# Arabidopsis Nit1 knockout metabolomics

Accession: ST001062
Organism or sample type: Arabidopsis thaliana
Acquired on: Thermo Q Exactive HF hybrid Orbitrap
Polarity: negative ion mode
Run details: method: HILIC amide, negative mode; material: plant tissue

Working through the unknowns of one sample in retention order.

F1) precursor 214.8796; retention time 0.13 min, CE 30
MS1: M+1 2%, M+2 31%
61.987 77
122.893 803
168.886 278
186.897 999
Reads as inorganic or metal-containing ion.

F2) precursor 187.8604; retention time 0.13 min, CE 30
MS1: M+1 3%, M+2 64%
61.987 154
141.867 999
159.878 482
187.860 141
Reads as inorganic or metal-containing ion.

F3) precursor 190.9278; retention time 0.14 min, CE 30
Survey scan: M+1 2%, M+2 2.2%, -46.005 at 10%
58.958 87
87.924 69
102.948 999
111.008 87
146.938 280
Reads as inorganic or metal-containing ion.

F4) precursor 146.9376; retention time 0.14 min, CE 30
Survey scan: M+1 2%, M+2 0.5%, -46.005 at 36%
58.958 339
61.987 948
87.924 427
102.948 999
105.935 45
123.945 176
Reads as inorganic or metal-containing ion.

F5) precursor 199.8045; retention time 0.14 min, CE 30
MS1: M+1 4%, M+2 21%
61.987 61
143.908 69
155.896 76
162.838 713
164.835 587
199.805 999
Reads as inorganic or metal-containing ion. A better scan would help confirm this.

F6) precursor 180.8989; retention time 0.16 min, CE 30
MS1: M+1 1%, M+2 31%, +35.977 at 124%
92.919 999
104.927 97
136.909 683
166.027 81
Reads as inorganic or metal-containing ion.

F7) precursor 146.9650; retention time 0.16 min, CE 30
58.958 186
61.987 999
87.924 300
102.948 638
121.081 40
Reads as inorganic or metal-containing ion. The spectrum may be mixed.

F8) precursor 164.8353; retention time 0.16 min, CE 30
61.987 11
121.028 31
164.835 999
Reads as inorganic or metal-containing ion. A better scan would help confirm this.
